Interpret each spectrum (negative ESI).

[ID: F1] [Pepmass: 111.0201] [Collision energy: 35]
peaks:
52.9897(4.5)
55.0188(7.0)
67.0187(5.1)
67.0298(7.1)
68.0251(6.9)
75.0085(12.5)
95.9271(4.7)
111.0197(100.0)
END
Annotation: Composition C4H3N2O2-; not identified further. tR 328 s.

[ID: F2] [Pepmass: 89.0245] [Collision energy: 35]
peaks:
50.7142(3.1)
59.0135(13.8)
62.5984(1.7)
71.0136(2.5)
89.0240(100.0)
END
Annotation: Fragments: 71.0136 C3H3O2-, 59.0135 C2H3O2-. Likely formula C3H6O3 ([M-H]-, ion C3H5O3-). Class: Organooxygen compounds. tR 334 s.
Possible structures for C3H6O3 [M-H]- (probability): 0.18 Glyceraldehyde, O=CC(O)CO; 0.16 3-hydroxypropionic acid, O=C(O)CCO; 0.05 Lactic acid, CC(O)C(=O)O; 0.61 other

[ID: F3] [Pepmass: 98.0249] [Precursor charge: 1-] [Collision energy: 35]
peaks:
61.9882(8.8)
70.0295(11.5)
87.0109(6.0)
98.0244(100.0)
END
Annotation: Composition C4H4NO2-; not identified further. tR 336 s.

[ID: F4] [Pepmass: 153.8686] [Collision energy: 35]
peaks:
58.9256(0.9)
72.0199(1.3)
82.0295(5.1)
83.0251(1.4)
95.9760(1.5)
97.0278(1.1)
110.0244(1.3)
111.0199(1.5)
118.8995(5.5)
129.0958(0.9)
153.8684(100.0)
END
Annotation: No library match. No formula scored well. tR 341 s.

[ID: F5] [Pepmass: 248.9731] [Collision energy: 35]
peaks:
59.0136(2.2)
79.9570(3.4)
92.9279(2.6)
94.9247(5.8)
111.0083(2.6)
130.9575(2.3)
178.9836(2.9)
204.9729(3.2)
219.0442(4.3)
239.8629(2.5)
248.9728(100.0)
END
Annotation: Reads as inorganic or metal-containing ion. tR 341 s.

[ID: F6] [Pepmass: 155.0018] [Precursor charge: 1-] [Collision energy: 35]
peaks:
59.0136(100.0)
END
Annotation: Ion formula probably C3H7O5S-. This spectrum alone may not be enough to confirm it. tR 364 s.
Possible structures for C3H8O5S [M-H]- (probability): 0.45 LLQ, O=S(=O)(O)CC(O)CO; 0.03 2,2-dihydroxypropane-1-sulfonic acid, CC(O)(O)CS(=O)(=O)O; 0.52 other

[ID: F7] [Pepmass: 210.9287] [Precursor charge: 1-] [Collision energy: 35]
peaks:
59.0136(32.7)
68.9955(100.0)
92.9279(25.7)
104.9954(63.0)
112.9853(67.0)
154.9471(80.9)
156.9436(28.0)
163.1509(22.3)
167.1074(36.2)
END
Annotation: Reads as inorganic or metal-containing ion. tR 368 s.

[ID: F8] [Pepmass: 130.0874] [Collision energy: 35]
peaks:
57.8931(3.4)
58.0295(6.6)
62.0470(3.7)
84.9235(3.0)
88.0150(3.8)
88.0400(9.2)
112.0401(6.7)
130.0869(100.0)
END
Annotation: Fragment formulas: 88.0400 C3H6NO2-, 58.0295 C2H4NO-. Composition C6H12NO2-; not identified further. tR 371 s.

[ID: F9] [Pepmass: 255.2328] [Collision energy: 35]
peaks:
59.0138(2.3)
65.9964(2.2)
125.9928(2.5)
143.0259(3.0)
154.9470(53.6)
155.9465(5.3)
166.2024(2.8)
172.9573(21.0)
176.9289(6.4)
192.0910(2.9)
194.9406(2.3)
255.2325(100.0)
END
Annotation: Composition C16H31O2-; not identified further. tR 377 s.

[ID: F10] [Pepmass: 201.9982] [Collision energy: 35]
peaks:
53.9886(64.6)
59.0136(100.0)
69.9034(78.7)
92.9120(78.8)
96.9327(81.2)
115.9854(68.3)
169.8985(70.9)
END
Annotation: Reads as inorganic or metal-containing ion. The spectrum may be mixed. tR 382 s.

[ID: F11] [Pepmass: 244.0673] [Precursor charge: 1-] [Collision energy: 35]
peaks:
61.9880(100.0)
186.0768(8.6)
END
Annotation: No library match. Candidate ion formulas, none certain: C6H14NO9- (score 0.71, explains 60%). tR 385 s.

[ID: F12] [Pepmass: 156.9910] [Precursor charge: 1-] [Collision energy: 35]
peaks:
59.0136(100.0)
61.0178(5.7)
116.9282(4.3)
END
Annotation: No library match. No formula scored well. Precursor loses H3PO4 to 59.0136. By mass alone: 59.0136 C2H3O2-. tR 391 s.

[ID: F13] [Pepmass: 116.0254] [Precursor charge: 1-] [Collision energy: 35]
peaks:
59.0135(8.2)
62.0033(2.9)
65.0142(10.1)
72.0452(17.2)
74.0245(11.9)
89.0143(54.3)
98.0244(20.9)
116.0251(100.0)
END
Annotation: Likely formula C6H3N3 ([M-H]-, ion C6H2N3-). The spectrum may be mixed. tR 401 s.

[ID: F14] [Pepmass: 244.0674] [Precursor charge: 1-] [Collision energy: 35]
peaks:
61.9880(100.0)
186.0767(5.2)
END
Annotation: Ion formula probably C6H14NO9-. tR 413 s.

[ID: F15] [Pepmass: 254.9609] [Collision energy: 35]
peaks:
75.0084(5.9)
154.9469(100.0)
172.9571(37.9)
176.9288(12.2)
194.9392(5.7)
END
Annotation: Reads as inorganic or metal-containing ion. tR 414 s.

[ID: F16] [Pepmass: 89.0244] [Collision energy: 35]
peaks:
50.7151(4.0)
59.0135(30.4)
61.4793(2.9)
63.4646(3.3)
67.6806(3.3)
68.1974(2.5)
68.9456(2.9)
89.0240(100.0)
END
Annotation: Likely formula C3H6O3 ([M-H]-, ion C3H5O3-). A better scan would help confirm this. tR 441 s.
Possible structures for C3H6O3 [M-H]- (probability): 0.32 3-hydroxypropionic acid, O=C(O)CCO; 0.11 Methoxyacetic acid, COCC(=O)O; 0.08 3-(hydroxymethyl)oxiran-2-ol, OCC1OC1O; 0.49 other

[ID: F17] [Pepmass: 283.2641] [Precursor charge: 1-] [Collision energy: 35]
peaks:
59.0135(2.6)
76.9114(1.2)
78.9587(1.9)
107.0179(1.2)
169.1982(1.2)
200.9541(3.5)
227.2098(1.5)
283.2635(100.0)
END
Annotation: Likely formula C18H36O2 ([M-H]-, ion C18H35O2-). tR 444 s.

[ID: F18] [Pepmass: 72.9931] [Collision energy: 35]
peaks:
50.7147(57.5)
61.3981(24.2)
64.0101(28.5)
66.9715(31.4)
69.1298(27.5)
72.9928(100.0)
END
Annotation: Composition C2HO3-; not identified further. This ion alone may not settle the call. The spectrum may be mixed. tR 450 s.

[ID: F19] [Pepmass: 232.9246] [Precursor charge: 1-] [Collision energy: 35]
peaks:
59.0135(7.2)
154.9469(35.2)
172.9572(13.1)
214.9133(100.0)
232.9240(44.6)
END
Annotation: Reads as inorganic or metal-containing ion. tR 492 s.

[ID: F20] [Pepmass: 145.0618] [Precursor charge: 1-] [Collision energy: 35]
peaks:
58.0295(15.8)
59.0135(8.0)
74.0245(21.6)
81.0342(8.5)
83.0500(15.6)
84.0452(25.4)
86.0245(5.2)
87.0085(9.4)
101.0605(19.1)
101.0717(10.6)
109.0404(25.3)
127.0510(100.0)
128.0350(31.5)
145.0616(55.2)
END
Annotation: Fragment formulas: 128.0350 C5H6NO3-, 127.0510 C5H7N2O2-. Likely Glutamine, NC(=O)CCC(N)C(=O)O (C5H10N2O3, [M-H]-). Class: Carboxylic acids and derivatives. tR 492 s.
Possible structures for C5H10N2O3 [M-H]- (probability): 0.82 Glutamine, NC(=O)CCC(N)C(=O)O; 0.18 other

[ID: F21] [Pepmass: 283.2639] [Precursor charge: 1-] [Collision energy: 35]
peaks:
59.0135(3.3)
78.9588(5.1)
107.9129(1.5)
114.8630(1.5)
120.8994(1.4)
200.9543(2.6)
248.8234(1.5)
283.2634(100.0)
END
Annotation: Composition C18H35O2-; not identified further. tR 495 s.

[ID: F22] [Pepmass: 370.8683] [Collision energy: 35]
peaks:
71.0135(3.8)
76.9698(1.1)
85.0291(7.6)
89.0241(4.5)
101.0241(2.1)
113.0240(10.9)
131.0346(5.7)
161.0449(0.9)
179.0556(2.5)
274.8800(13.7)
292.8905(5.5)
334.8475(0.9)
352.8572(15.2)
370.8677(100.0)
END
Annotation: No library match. No formula scored well. Precursor loses H2O to 352.8572. By mass alone: 131.0346 C5H7O4-, 113.0240 C5H5O3-, 89.0241 C3H5O3-, 85.0291 C4H5O2-, 71.0135 C3H3O2-. tR 498 s.

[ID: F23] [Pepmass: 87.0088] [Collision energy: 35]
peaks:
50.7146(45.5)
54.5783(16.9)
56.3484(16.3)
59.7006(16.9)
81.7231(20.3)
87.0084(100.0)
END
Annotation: Composition C3H3O3-; not identified further. A better scan would help confirm this. tR 503 s.

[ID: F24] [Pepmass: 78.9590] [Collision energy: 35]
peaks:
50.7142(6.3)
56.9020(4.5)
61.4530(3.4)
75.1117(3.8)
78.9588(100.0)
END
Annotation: Composition O3P-; not identified further. May be an in-source fragment. tR 509 s.

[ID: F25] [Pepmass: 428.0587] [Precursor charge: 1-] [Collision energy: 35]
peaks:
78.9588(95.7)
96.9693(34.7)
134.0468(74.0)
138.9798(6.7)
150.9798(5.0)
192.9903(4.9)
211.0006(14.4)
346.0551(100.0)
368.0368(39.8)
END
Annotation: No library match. No formula scored well. Precursor loses C2H4O2 to 368.0368. By mass alone: 134.0468 C5H4N5-. tR 514 s.

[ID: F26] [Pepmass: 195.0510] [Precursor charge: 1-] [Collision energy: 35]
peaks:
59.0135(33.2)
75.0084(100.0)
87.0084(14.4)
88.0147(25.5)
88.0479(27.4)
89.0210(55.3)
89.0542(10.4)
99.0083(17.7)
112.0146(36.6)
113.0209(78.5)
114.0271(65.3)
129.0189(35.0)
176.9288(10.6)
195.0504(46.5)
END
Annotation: Fragment formulas: 129.0189 C5H5O4-, 99.0083 C4H3O3-, 87.0084 C3H3O3-, 75.0084 C2H3O3-, 59.0135 C2H3O2-. Likely formula C6H12O7 ([M-H]-, ion C6H11O7-). Some main peaks are unassigned, so the spectrum may be mixed. The spectrum may be mixed. tR 515 s.

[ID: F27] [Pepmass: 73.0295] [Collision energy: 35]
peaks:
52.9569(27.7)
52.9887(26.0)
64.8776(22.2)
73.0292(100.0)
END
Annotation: Composition C3H5O2-; not identified further. May be an in-source fragment. tR 520 s.

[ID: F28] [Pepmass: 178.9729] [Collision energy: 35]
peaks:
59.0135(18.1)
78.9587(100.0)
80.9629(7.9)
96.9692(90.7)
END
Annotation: Probably not a sample metabolite as such: salt cluster ion, C2H5O6PNa-. The spectrum may be mixed. tR 535 s.

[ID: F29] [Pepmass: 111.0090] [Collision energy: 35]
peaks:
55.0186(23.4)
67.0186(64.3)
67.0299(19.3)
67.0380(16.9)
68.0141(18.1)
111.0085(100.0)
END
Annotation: Main product ions: 67.0186 C4H3O-, 55.0186 C3H3O-. Likely formula C5H4O3 ([M-H]-, ion C5H3O3-). The spectrum may be mixed. tR 540 s.
Possible structures for C5H4O3 [M-H]- (probability): 0.32 3-Furoic acid, O=C(O)c1ccoc1; 0.04 5-oxo-2H-furan-3-carbaldehyde, O=CC1=CC(=O)OC1; 0.64 other

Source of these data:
Species: Homo sapiens
Instrument: Thermo Orbitrap Fusion Lumos Tribrid
Material: pre-infusion CD19 CAR-T cells
Method: HILIC negative mode
Clinical group: leukemia
This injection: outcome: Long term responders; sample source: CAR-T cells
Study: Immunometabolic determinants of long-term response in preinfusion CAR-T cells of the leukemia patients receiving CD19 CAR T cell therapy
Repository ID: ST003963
